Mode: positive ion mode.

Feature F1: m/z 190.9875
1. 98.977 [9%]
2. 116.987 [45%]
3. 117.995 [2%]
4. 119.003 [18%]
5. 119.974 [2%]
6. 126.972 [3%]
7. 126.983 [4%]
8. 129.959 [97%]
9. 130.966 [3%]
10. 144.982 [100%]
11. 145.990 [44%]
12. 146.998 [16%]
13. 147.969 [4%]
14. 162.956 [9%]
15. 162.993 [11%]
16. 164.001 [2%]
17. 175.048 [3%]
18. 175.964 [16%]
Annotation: Probably not a sample metabolite as such: iron adduct ion, FeC4H9NO4+. Estimated probability 0.97. Retention time: 27.9 min.

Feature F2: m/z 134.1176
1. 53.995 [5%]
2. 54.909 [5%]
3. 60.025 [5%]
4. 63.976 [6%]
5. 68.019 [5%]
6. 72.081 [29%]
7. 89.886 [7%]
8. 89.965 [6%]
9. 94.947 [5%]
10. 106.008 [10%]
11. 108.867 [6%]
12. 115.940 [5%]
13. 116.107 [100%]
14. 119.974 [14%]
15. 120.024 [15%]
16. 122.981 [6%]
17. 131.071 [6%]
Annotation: Precursor loses H2O to 116.107. Ion formula probably C6H16NO2+. Another ion of the same compound would help confirm this. Estimated probability 0.88. Retention time: 25.9 min.

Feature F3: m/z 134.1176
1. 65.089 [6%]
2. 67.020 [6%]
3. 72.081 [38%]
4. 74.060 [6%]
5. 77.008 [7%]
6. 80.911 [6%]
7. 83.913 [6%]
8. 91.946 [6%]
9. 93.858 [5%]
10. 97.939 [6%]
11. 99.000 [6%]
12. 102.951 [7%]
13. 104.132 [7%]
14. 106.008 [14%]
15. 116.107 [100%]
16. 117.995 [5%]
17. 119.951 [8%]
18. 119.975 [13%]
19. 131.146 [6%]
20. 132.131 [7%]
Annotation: Precursor loses H2O to 116.107. Ion formula probably C6H16NO2+. Another ion of the same compound would help confirm this. Estimated probability 0.87. Retention time: 23.9 min.

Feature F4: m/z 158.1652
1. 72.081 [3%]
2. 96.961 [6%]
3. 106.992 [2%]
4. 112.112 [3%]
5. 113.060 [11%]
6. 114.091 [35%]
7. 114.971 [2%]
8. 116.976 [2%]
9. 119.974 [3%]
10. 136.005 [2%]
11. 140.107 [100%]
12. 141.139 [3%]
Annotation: Ion formula probably C8H20N3+. Another ion of the same compound would help confirm this. Some main peaks are unassigned, so the spectrum may be mixed. Retention time: 26.8 min.

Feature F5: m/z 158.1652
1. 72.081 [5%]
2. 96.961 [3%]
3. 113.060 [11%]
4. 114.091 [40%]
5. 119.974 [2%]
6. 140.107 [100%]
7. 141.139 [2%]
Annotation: Ion formula probably C8H20N3+. Another ion of the same compound would help confirm this. Some main peaks are unassigned, so the spectrum may be mixed. Retention time: 31.5 min.

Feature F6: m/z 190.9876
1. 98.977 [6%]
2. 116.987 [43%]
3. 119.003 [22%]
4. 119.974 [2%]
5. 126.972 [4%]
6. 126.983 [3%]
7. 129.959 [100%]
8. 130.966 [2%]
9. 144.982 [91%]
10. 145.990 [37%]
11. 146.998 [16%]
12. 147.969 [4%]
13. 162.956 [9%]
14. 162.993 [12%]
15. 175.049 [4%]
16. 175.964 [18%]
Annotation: Probably not a sample metabolite as such: iron adduct ion, FeC4H9NO4+. Estimated probability 0.97. Retention time: 28.6 min.

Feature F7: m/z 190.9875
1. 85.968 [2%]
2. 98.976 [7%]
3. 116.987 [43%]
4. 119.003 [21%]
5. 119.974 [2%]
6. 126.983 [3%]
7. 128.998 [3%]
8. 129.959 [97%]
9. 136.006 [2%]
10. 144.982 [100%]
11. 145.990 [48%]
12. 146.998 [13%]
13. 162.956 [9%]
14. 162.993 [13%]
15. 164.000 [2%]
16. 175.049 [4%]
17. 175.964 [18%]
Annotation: Probably not a sample metabolite as such: iron adduct ion, FeC4H9NO4+. Estimated probability 0.97. Retention time: 34.0 min.

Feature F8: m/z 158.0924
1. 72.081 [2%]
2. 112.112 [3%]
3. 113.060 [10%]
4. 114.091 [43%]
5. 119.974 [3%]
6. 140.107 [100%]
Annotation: Ion formula probably C6H12N3O2+. Some main peaks are unassigned, so the spectrum may be mixed. Retention time: 29.2 min.

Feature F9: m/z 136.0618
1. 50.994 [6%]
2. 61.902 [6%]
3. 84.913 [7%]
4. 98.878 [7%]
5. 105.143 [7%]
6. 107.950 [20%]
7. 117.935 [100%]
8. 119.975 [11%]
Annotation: Ion formula probably C5H6N5+. Some main peaks are unassigned, so the spectrum may be mixed. Retention time: 28.0 min.

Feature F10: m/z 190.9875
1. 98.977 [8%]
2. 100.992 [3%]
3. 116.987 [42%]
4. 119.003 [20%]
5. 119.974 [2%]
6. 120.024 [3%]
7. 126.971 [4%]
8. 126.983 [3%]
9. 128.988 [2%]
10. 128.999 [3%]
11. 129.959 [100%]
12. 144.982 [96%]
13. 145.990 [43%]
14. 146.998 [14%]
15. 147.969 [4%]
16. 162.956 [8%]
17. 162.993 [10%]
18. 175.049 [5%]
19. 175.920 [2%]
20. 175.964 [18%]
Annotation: Probably not a sample metabolite as such: iron adduct ion, FeC4H9NO4+. Estimated probability 0.97. Retention time: 23.7 min.

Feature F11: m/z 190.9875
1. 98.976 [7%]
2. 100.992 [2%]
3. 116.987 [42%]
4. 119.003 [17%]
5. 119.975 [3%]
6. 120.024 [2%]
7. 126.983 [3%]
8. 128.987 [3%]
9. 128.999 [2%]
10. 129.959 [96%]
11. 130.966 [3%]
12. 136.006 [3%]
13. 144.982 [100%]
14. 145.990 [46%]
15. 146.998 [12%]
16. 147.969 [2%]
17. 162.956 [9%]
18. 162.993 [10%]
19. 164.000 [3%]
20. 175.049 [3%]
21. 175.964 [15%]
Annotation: Probably not a sample metabolite as such: iron adduct ion, FeC4H9NO4+. Estimated probability 0.97. Retention time: 30.8 min.

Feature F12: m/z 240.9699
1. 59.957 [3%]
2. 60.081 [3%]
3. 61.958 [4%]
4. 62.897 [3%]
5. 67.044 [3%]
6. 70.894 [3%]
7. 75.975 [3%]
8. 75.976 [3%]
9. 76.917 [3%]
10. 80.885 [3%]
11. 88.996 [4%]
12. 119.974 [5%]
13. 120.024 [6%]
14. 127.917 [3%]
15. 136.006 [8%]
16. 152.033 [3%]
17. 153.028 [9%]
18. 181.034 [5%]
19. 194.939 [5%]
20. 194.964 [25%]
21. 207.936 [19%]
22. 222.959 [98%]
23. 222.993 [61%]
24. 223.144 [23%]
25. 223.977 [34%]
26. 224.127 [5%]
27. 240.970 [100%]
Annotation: Reads as inorganic or metal-containing ion. Estimated probability 0.80. Retention time: 24.5 min.

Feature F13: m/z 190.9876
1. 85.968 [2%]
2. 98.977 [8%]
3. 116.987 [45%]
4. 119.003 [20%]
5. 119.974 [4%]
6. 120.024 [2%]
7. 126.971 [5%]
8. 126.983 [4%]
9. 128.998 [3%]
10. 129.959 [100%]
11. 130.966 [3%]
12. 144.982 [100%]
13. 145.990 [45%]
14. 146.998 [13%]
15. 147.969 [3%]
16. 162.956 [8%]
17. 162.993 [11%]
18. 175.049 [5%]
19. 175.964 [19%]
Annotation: Probably not a sample metabolite as such: iron adduct ion, FeC4H9NO4+. Estimated probability 0.97. Retention time: 29.9 min.

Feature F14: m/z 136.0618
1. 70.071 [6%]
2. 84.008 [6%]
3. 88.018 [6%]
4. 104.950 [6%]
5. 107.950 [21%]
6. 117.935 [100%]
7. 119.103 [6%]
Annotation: The ion is C5H6N5+. Some main peaks are unassigned, so the spectrum may be mixed. Retention time: 24.6 min.

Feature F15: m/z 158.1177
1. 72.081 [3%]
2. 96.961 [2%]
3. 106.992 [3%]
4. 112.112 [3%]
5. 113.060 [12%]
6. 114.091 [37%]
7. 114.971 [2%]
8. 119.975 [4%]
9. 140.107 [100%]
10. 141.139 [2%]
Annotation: Precursor loses H2O to 140.107, C2H7N to 113.060. C8H16NO2+; most likely C8H15NO2 as [M+H]+. No structure assigned. Estimated probability 0.89. Retention time: 28.3 min.

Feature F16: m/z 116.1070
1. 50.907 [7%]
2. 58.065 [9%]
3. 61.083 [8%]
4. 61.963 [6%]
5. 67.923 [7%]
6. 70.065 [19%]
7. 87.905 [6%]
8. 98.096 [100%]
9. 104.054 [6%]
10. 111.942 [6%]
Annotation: Precursor loses H2O to 98.096, C2H6O to 70.065. The ion is C6H14NO+. This scan alone may not settle the call. Estimated probability 0.98. Retention time: 32.2 min.

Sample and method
Source given for the study: environmental samples
Acquired on: LTQ Orbitrap Velos Pro
Sample: time: day 21; microcosm type: biotic; health: hydraulic fracturing unimpacted; treatment: DBNPA biocide; setting: West Elk stream; material: stream water
Study: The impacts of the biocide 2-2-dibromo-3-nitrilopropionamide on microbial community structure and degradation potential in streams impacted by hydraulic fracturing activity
